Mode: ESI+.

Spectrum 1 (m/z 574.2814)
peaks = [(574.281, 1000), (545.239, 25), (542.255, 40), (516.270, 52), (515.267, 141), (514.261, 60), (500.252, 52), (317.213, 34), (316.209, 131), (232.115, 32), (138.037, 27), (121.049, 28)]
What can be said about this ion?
Losses from the precursor: CH4O to 542.255, C2H4O2 to 514.261. Observed at 965 s.

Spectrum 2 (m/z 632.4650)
peaks = [(632.465, 609, "precursor"), (185.076, 59), (184.073, 1000, "C5H15NO4P+"), (124.999, 91, "C2H6O4P+"), (104.107, 404, "C5H14NO+"), (86.096, 77, "C5H12N+")]
Annotation?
Probably LPC 26:2, C34H66NO7P, as [M+H]+. Confidence 0.71. Observed at 965 s.

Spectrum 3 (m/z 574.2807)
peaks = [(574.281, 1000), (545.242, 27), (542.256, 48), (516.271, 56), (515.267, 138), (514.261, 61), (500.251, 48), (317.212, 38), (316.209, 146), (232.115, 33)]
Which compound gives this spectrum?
Losses from the precursor: CH4O to 542.256, C2H4O2 to 514.261. Observed at 968 s.

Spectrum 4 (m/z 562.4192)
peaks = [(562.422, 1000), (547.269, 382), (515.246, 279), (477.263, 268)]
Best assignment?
Ion formula probably C30H61NO6P+. A better scan would help confirm this. Observed at 974 s.

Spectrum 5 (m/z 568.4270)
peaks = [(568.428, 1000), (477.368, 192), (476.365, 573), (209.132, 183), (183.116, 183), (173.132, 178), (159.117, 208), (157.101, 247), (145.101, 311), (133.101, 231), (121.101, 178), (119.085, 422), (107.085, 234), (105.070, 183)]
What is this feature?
By mass alone: 173.132 C13H17+, 159.117 C12H15+, 157.101 C12H13+, 145.101 C11H13+, 133.101 C10H13+, 121.101 C9H13+, 119.085 C9H11+, 107.085 C8H11+, 105.070 C8H9+. Observed at 999 s.

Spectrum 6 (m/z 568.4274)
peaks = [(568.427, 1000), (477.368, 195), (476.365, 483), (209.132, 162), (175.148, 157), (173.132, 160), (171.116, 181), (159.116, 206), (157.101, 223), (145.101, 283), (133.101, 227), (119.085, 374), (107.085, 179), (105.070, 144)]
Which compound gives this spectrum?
By mass alone: 173.132 C13H17+, 171.116 C13H15+, 159.116 C12H15+, 157.101 C12H13+, 145.101 C11H13+, 133.101 C10H13+, 119.085 C9H11+, 107.085 C8H11+, 105.070 C8H9+. Observed at 1000 s.

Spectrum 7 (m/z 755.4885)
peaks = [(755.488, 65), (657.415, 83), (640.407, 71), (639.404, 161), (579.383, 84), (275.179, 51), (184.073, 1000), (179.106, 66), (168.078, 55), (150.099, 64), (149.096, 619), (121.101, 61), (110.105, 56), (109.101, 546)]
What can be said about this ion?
Tentative formulas, best first: C40H73N2O7P2+ 0.13. By mass alone: 149.096 C10H13O+, 121.101 C9H13+, 109.101 C8H13+. Observed at 1008 s.

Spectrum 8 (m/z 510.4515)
peaks = [(466.398, 72), (465.393, 288, "C29H53O4+ loss of C2H7N"), (449.388, 70), (448.386, 306), (447.382, 1000, "C29H51O3+ loss of C2H9NO"), (430.374, 171), (429.372, 528, "C29H49O2+ loss of C2H11NO2"), (401.378, 112, "C28H49O+"), (321.314, 60, "C22H41O+"), (165.127, 268, "C11H17O+"), (109.065, 53, "C7H9O+"), (99.080, 61, "C6H11O+"), (95.085, 87, "C7H11+")]
Which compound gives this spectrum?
Ion formula probably C31H60NO4+. Confidence 0.51. Observed at 1011 s.

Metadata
Sample origin: Dendrilla (sponge)
Material: frozen sponge tissue
Setting: Solomon Islands
Extract: dichloromethane-methanol (1:1)
Method: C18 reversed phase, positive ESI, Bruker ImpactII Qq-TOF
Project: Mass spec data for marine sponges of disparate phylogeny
